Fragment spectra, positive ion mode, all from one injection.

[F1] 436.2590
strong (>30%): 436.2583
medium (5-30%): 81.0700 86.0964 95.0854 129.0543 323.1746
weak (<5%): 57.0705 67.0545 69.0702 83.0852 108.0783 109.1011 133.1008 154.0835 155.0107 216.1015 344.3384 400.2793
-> Low-mass fragments fit 133.1008 C10H13+, 109.1011 C8H13+, 95.0854 C7H11+, 86.0964 C5H12N+, 83.0852 C6H11+, 81.0700 C6H9+, 69.0702 C5H9+, 67.0545 C5H7+, 57.0705 C4H9+. Possible markers: 86.0964 (leucine or isoleucine immonium). No confident formula. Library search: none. Observed at 7.9 min.

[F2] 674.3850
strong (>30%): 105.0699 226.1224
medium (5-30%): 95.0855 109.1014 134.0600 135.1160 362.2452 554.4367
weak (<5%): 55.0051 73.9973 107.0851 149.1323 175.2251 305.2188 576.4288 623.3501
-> Low-mass fragments fit 109.1014 C8H13+, 105.0699 C8H9+, 95.0855 C7H11+. No confident formula. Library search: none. Observed at 7.9 min.

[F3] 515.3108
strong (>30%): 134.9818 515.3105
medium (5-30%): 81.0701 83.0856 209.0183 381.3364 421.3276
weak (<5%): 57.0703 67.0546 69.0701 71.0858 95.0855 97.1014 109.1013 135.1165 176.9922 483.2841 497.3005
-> Candidate ion formulas, none certain: C25H49NaO7P+ (score 0.77, explains 100%). If right, neutral C25H49O7P, [M+Na]+. Assuming C25H49NaO7P+: fragment formulas: 497.3005 C25H47NaO6P+, 483.2841 C24H45NaO6P+, 421.3276 C24H46NaO4+, 381.3364 C24H45O3+, 209.0183 C4H11NaO6P+, 176.9922 C3H7NaO5P+, 134.9818 CH5NaO4P+, 109.1013 C8H13+, 97.1014 C7H13+, 95.0855 C7H11+, 83.0856 C6H11+, 81.0701 C6H9+, 71.0858 C5H11+, 69.0701 C5H9+, 67.0546 C5H7+, 57.0703 C4H9+. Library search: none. Observed at 8.0 min.

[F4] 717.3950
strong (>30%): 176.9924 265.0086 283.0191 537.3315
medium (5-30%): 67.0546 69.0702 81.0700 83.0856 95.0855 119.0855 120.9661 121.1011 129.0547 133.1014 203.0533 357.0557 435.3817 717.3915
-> Precursor loses C6H12O6 to 537.3315. Low-mass fragments fit 133.1014 C10H13+, 129.0547 C6H9O3+, 119.0855 C9H11+, 95.0855 C7H11+, 83.0856 C6H11+, 81.0700 C6H9+, 69.0702 C5H9+, 67.0546 C5H7+. No confident formula. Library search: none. Observed at 8.0 min.

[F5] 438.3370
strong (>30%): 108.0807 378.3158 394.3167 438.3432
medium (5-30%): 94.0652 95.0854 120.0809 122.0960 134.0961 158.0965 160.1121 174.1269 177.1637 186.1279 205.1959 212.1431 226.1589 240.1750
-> Precursor loses C2H4O2 to 378.3158. Low-mass fragments fit 174.1269 C12H16N+, 160.1121 C11H14N+, 158.0965 C11H12N+, 134.0961 C9H12N+, 122.0960 C8H12N+, 120.0809 C8H10N+, 108.0807 C7H10N+, 95.0854 C7H11+, 94.0652 C6H8N+. Possible markers: 120.0809 (phenylalanine immonium). No confident formula. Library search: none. Observed at 8.1 min.

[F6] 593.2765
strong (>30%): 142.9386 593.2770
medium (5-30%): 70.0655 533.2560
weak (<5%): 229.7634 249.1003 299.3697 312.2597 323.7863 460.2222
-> Precursor loses C2H4O2 to 533.2560. Low-mass fragments fit 70.0655 C4H8N+. No confident formula. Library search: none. Observed at 8.2 min.

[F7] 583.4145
strong (>30%): 133.0649 [C9H9O+] 255.1017 [C16H15O3+] 583.4145 [precursor]
medium (5-30%): 81.0700 [C6H9+] 95.0856 [C7H11+] 105.0699 [C8H9+] 107.0855 [C8H11+] 109.1013 [C8H13+] 123.0438 [C7H7O2+] 123.1170 [C9H15+] 135.0804 [C9H11O+] 135.1166 149.1324 [C11H17+] 163.1478 [C12H19+] 175.0755 [C11H11O2+] 191.1789 [C14H23+] 211.0754 [C14H11O2+] 257.1177 [C16H17O3+]
-> Tentative composition C40H55O3+. Observed at 8.5 min.

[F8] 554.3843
strong (>30%): 216.1025 [C13H14NO2+] 436.3212 [C29H42NO2+]
medium (5-30%): 180.1019 [C10H14NO2+] 192.1017 [C11H14NO2+] 230.1186 284.1633 [C18H22NO2+] 532.3468
weak (<5%): 65.9038 117.8953 218.8668
-> C34H52NO5+; most likely C34H51NO5 as [M+H]+. No structure assigned. Observed at 8.6 min.

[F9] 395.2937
strong (>30%): 69.0703 [C5H9+] 95.0855 [C7H11+] 227.1429 [C16H19O+] 395.2926 [precursor]
medium (5-30%): 57.0704 [C4H9+] 81.0699 [C6H9+] 83.0857 [C6H11+] 105.0699 [C8H9+] 109.1013 [C8H13+] 131.0855 [C10H11+] 133.1011 [C10H13+] 145.1006 [C11H13+] 157.1012 [C12H13+] 159.1170 [C12H15+] 161.1325 [C12H17+] 183.1178 199.1478 [C15H19+] 377.3204
-> Tentative composition C25H40NaO2+. This ion alone may not settle the call. Observed at 8.7 min.

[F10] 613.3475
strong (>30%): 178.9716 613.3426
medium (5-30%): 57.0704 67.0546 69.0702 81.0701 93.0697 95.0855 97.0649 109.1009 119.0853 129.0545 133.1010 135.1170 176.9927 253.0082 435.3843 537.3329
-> Low-mass fragments fit 133.1010 C10H13+, 129.0545 C6H9O3+, 119.0853 C9H11+, 109.1009 C8H13+, 97.0649 C6H9O+, 95.0855 C7H11+, 93.0697 C7H9+, 81.0701 C6H9+, 69.0702 C5H9+, 67.0546 C5H7+, 57.0704 C4H9+. No confident formula. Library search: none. Observed at 8.7 min.

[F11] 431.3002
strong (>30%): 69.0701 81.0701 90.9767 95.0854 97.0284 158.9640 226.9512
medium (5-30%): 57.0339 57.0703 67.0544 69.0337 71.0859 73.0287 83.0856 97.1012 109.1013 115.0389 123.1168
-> Low-mass fragments fit 123.1168 C9H15+, 115.0389 C5H7O3+, 109.1013 C8H13+, 97.1012 C7H13+, 97.0284 C5H5O2+, 95.0854 C7H11+, 83.0856 C6H11+, 81.0701 C6H9+, 73.0287 C3H5O2+, 71.0859 C5H11+, 69.0701 C5H9+, 69.0337 C4H5O+, 67.0544 C5H7+, 57.0703 C4H9+, 57.0339 C3H5O+. No confident formula. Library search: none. Observed at 10.8 min.

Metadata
Source given for the study: environmental samples
Instrument: Q Exactive
Run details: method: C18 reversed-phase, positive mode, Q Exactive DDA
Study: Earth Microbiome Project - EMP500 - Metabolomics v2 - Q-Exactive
